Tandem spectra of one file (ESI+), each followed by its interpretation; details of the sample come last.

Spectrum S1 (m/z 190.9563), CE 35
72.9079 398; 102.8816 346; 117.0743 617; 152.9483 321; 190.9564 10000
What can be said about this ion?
Likely inorganic or metal-containing ion. Confidence 0.65. tR 1292 s.

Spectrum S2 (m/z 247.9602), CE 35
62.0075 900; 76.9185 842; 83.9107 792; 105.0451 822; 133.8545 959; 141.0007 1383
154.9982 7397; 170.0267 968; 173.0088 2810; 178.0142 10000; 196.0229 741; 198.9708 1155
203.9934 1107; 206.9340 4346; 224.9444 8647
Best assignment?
Likely inorganic or metal-containing ion. A better scan would help confirm this. Confidence 0.78. tR 1292 s.

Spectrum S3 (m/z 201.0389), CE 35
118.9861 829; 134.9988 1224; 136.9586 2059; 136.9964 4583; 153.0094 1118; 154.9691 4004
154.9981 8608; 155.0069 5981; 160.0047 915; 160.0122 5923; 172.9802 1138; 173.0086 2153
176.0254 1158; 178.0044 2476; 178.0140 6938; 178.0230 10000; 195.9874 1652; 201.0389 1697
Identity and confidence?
Precursor loses C2H4 to 173.0086, C2H6O to 154.9981. Fragments with one fitting formula: 173.0086 C6H5O6+. tR 1298 s.

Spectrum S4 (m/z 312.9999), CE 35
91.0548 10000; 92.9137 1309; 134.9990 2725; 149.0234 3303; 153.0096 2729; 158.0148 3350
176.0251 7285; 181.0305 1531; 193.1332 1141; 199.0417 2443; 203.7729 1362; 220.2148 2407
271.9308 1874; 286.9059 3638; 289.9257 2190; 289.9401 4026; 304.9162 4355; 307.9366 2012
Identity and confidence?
Fragments with one fitting formula: 149.0234 C8H5O3+, 91.0548 C7H7+. tR 1273 s.

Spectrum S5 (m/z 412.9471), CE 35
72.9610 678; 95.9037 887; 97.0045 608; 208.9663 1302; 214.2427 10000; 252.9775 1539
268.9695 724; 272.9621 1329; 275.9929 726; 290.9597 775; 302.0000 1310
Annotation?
Likely inorganic or metal-containing ion. A better scan would help confirm this. Confidence 0.78. tR 1280 s.

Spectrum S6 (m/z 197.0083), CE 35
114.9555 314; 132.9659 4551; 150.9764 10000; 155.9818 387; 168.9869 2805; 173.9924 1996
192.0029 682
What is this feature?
Likely inorganic or metal-containing ion. Confidence 0.80. tR 1283 s.

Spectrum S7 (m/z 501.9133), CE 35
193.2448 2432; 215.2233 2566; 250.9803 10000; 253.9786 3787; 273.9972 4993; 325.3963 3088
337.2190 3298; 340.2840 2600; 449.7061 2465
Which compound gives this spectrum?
Likely inorganic or metal-containing ion. A better scan would help confirm this. Confidence 0.78. tR 1296 s.

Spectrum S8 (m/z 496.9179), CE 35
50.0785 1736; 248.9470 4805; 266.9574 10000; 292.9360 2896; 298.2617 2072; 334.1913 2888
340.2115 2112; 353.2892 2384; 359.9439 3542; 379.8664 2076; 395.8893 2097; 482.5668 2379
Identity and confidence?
Likely inorganic or metal-containing ion. Confidence 0.65. tR 1287 s.

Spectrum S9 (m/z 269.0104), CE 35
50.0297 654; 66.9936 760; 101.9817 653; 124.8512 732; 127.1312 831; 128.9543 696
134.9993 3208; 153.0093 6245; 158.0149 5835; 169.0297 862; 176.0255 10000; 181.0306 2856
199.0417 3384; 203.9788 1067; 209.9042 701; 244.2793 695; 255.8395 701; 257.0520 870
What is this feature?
Likely metal adduct ion. Confidence 0.51. tR 1279 s.

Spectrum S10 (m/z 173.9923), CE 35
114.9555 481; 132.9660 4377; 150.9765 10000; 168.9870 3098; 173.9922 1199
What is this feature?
Likely inorganic or metal-containing ion. Confidence 0.80. tR 1275 s.

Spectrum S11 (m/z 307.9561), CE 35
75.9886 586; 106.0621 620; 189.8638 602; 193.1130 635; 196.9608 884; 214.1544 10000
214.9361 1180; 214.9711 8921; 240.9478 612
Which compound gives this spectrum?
Likely inorganic or metal-containing ion. Confidence 0.80. tR 1289 s.

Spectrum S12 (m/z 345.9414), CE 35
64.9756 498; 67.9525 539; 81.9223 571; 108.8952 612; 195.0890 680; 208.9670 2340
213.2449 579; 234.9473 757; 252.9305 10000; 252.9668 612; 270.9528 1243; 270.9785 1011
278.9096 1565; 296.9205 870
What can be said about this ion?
Likely inorganic or metal-containing ion. Confidence 0.80. tR 1295 s.

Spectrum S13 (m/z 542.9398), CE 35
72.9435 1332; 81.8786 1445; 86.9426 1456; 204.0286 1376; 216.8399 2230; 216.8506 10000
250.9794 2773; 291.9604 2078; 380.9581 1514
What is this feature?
Likely inorganic or metal-containing ion. Confidence 0.65. tR 1278 s.

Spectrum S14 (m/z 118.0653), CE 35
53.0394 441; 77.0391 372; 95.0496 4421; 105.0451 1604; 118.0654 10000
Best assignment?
Best ion formula, uncertain: C8H8N+. tR 1282 s.

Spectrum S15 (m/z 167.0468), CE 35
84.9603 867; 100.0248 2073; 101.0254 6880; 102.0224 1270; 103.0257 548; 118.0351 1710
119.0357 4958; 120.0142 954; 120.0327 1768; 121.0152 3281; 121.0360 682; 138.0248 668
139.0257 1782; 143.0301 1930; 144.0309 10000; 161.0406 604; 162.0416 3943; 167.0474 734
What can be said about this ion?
Unknown. The spectrum may be mixed. tR 1274 s.

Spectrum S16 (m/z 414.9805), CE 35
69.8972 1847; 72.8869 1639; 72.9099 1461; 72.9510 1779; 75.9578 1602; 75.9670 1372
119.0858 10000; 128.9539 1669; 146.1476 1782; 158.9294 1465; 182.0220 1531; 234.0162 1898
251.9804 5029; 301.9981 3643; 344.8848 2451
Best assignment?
Likely inorganic or metal-containing ion. Confidence 0.65. tR 1276 s.

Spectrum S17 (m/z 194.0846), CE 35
58.0659 1067 [C3H8N+ loss of C4H8O3S]; 59.0499 281; 71.0736 731; 72.0815 7075 [C4H10N+ loss of C3H6O3S]; 123.0113 2469 [C3H7O3S+ loss of C4H9N]; 135.0441 3879
141.0220 421; 147.0805 344; 149.0597 234; 171.0620 290; 194.0847 10000 [precursor]
Best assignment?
Best ion formula, uncertain: C7H16NO3S+. Confidence 0.77. tR 1270 s.

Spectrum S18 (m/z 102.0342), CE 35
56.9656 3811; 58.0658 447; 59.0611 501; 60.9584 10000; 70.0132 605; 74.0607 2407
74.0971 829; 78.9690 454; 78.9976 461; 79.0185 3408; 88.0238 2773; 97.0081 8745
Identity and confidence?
Unassigned. The spectrum may be mixed. tR 1277 s.

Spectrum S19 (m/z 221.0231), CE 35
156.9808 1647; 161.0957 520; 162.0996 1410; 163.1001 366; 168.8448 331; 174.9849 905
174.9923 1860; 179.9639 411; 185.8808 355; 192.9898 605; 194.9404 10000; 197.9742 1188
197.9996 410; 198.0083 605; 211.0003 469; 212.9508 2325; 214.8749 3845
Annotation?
Likely inorganic or metal-containing ion. Confidence 0.80. tR 1280 s.

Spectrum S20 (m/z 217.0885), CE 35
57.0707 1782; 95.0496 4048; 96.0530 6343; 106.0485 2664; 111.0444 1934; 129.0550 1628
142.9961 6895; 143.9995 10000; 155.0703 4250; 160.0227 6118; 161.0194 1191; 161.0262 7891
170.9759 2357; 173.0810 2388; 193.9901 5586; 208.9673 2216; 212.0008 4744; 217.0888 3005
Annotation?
Precursor loses C4H8 to 161.0262. Fragments with one fitting formula: 155.0703 C8H11O3+, 129.0550 C6H9O3+, 111.0444 C6H7O2+, 95.0496 C6H7O+. tR 1283 s.

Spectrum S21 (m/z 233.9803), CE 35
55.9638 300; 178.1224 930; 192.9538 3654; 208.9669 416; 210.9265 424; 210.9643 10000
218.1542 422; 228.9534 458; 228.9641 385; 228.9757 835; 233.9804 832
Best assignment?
Likely inorganic or metal-containing ion. Confidence 0.80. tR 1302 s.

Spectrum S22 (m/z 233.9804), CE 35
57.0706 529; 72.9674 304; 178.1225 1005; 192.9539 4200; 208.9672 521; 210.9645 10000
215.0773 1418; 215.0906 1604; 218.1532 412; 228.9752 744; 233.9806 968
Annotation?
Likely inorganic or metal-containing ion. Confidence 0.80. tR 1279 s.

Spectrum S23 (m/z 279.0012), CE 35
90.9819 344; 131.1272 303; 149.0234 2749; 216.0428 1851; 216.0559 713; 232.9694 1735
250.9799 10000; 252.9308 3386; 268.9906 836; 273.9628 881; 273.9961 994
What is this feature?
Likely inorganic or metal-containing ion. Confidence 0.80. tR 1273 s.

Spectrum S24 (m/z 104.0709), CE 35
57.0343 1775 [C3H5O+ loss of CH5NO]; 58.0659 10000 [C3H8N+ loss of CH2O2]; 61.8975 959; 62.9297 1238; 86.0606 5151 [C4H8NO+ loss of H2O]; 104.0710 8013 [precursor]
What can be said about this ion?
Tentatively 3-aminoisobutanoic acid, CC(CN)C(=O)O or a related isomer (C4H9NO2, [M+H]+). Confidence 0.57. tR 1301 s.
Possible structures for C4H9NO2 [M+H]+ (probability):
0.36 3-aminoisobutanoic acid, CC(CN)C(=O)O
0.64 none of these

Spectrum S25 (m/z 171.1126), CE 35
72.0451 2949 [C3H6NO+ loss of C5H9NO]; 83.0861 800 [C6H11+ loss of C2H4N2O2]; 89.0715 3984 [C3H9N2O+ loss of C5H6O]; 96.0530 192; 100.1126 218; 125.1075 6270 [C7H13N2+ loss of CH2O2]
130.9329 193; 148.9435 499; 171.1128 10000 [precursor]
Annotation?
Likely formula C8H14N2O2 ([M+H]+, ion C8H15N2O2+). Class: Carboxylic acids and derivatives. Confidence 0.82. The spectrum may be mixed. tR 1291 s.

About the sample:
Mass spectrometer: Q Exactive
This injection: treatment: 13C7,15N-labelled homarine; setting: Puget Sound seawater, 8 m depth, summer; material: marine particulate matter on filter; time: 0 hours; method: HILIC positive mode DDA; latitude and longitude as deposited: 48.15 N, 123.01 W; dose: 90 nM
Study: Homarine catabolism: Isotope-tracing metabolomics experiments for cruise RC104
